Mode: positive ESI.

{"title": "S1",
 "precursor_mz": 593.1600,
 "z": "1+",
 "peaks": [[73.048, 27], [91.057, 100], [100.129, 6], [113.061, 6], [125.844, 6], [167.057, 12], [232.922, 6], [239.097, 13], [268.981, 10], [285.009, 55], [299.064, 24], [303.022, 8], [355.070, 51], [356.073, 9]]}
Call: Reads as siloxane background ion. Estimated probability 0.95. Elutes at 1.3 min.

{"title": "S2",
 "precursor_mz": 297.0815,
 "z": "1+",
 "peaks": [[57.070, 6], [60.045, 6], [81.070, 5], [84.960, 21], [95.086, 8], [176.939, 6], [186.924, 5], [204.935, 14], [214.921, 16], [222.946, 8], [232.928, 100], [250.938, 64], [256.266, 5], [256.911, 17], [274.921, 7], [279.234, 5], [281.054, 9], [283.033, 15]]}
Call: Reads as iron adduct ion (FeC10H25O4S+). Estimated probability 0.56. Elutes at 2.3 min.

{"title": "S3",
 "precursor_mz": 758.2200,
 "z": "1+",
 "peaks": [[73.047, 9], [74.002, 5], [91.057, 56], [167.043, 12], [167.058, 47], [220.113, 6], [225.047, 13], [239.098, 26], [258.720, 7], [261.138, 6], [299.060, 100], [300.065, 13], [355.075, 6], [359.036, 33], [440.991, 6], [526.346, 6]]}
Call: Reads as siloxane background ion. Estimated probability 0.95. Elutes at 1.9 min.

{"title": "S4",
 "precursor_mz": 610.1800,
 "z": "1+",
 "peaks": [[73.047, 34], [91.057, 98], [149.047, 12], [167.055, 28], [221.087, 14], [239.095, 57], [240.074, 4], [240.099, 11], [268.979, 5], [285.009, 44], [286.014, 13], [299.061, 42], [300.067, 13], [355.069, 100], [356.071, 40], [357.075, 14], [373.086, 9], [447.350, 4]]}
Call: Reads as siloxane background ion. Estimated probability 0.95. Elutes at 0.8 min.

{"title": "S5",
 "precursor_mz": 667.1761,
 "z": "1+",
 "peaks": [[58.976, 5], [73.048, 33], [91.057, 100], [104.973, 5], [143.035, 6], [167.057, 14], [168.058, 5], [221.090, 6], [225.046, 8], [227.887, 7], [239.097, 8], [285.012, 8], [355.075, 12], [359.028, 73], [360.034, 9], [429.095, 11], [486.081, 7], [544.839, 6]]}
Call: Reads as siloxane background ion. Estimated probability 0.95. Elutes at 1.6 min.

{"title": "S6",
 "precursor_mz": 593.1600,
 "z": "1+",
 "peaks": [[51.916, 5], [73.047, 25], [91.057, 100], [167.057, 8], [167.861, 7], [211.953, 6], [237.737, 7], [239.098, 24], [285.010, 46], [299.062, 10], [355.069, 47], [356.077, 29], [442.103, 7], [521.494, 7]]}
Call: Reads as siloxane background ion. Estimated probability 0.95. Elutes at 1.8 min.

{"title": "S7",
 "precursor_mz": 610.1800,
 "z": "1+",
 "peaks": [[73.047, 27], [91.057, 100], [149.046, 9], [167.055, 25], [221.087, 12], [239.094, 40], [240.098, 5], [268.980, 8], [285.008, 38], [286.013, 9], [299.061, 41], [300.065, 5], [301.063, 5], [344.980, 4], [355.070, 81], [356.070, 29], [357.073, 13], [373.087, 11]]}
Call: Reads as siloxane background ion. Estimated probability 0.95. Elutes at 1.8 min.

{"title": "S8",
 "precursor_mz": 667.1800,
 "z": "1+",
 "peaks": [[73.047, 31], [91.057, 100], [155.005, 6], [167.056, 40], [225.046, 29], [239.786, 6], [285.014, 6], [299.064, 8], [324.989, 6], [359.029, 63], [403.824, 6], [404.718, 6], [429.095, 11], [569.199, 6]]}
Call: Reads as siloxane background ion. Estimated probability 0.95. Elutes at 1.1 min.

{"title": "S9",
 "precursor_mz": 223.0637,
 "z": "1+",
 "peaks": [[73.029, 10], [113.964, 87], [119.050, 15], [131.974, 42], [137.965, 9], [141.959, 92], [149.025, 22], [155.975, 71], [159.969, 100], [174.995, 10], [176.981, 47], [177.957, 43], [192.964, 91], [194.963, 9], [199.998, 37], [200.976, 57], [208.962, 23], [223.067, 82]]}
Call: No confident match or formula. Elutes at 0.4 min.

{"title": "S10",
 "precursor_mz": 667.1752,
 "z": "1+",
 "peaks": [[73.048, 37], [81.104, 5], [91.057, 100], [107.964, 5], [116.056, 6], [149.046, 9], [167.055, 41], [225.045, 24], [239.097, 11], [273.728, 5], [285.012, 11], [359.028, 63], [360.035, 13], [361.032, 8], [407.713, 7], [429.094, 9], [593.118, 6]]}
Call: Reads as siloxane background ion. Estimated probability 0.95. Elutes at 0.4 min.

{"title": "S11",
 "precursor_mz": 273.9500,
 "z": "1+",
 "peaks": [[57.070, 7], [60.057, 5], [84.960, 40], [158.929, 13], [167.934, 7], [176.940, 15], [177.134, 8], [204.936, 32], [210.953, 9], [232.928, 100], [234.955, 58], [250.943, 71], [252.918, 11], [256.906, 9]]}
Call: Reads as inorganic or metal-containing ion. Estimated probability 0.80. Elutes at 1.1 min.

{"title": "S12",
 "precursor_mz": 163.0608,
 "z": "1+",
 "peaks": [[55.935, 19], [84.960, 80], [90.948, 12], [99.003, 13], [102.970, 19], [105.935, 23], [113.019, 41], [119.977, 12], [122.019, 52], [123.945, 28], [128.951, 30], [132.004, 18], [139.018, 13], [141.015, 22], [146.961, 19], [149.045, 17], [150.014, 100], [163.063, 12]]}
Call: Unassigned. Elutes at 0.3 min.

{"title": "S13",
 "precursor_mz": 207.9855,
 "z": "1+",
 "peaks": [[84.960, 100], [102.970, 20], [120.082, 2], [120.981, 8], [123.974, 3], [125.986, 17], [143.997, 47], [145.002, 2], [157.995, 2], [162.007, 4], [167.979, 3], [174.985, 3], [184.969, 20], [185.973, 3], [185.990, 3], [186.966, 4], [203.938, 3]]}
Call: Reads as inorganic or metal-containing ion. Estimated probability 0.80. Elutes at 1.9 min.

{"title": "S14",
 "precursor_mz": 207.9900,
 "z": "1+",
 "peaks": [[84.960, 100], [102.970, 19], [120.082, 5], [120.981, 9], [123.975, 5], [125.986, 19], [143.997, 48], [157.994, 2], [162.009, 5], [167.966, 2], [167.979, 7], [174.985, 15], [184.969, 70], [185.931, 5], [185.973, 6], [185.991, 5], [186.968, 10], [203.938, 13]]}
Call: Reads as inorganic or metal-containing ion. Estimated probability 0.80. Elutes at 1.0 min.

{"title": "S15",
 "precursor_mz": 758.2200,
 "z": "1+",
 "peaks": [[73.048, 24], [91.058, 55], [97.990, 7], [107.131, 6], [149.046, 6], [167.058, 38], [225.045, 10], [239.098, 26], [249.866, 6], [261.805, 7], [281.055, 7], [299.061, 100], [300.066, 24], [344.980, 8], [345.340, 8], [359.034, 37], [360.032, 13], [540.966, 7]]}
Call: Reads as siloxane background ion. Estimated probability 0.95. Elutes at 0.3 min.

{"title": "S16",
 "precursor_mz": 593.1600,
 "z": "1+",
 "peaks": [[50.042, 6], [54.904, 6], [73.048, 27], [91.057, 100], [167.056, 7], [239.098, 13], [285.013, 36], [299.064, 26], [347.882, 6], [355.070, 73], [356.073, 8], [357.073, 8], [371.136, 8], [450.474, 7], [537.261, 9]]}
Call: Reads as siloxane background ion. Estimated probability 0.95. Elutes at 0.6 min.

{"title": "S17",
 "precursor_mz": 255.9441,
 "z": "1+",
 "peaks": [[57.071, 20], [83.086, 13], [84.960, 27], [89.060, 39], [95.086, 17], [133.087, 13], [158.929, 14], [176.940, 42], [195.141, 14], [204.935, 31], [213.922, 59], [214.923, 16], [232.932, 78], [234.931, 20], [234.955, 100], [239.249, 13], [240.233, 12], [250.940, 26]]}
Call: No confident match or formula. Elutes at 2.3 min.

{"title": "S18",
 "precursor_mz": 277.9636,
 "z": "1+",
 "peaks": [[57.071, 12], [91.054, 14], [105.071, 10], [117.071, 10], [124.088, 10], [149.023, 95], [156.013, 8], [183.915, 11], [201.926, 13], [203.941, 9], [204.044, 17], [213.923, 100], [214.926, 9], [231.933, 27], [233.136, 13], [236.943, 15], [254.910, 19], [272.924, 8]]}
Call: Reads as inorganic or metal-containing ion. Estimated probability 0.80. Elutes at 2.1 min.

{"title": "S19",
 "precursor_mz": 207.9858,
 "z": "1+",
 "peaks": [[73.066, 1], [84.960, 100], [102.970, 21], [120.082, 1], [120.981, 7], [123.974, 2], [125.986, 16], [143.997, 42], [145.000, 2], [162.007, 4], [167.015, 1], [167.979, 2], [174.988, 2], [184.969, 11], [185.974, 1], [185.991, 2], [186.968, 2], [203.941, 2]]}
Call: Reads as inorganic or metal-containing ion. Estimated probability 0.80. Elutes at 2.3 min.

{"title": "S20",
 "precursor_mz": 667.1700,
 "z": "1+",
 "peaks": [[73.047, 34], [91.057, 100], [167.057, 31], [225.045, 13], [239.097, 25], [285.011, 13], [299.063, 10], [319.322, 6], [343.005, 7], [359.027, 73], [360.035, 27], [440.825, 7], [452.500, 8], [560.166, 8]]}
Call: Reads as siloxane background ion. Estimated probability 0.95. Elutes at 2.3 min.

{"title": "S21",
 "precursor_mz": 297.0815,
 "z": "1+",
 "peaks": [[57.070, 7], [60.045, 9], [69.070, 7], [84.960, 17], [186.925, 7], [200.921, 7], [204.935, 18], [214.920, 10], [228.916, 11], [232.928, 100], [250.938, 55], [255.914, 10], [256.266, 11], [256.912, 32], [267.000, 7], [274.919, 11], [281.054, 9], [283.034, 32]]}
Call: Reads as inorganic or metal-containing ion. A better scan would help confirm this. Estimated probability 0.78. Elutes at 1.7 min.

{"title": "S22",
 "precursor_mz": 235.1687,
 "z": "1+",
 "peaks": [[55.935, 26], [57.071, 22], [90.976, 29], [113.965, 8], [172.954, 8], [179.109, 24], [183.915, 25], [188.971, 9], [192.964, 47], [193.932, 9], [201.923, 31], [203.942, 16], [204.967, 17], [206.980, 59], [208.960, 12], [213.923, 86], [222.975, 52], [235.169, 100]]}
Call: Not annotated. Elutes at 0.3 min.

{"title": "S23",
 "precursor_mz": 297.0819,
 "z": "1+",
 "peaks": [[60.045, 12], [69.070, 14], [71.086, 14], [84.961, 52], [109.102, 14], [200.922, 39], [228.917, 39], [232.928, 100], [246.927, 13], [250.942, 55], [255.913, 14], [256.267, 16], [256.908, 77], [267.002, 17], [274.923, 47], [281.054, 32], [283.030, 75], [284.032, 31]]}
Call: No confident match or formula. Elutes at 0.8 min.

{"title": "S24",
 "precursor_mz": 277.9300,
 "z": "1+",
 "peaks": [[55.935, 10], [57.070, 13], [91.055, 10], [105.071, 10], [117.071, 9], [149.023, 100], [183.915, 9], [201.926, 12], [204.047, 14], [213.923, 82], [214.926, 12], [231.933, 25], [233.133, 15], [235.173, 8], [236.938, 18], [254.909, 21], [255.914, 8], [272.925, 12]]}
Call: Reads as inorganic or metal-containing ion. Estimated probability 0.80. Elutes at 1.6 min.

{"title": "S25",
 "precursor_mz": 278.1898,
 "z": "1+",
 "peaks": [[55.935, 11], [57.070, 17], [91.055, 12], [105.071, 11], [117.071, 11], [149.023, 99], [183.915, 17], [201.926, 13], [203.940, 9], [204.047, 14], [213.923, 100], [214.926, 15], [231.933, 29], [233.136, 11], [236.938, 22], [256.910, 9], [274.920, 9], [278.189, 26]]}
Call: The ion is C20H24N+. Much of the strong signal is not assigned to this ion. Elutes at 2.3 min.

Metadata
Instrument: Q Exactive
Preparation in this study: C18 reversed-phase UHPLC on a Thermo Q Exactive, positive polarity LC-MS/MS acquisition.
Run type: pooled QC
Method: C18 RP-UHPLC, positive mode, Q Exactive
Project: ONR HumanStudy
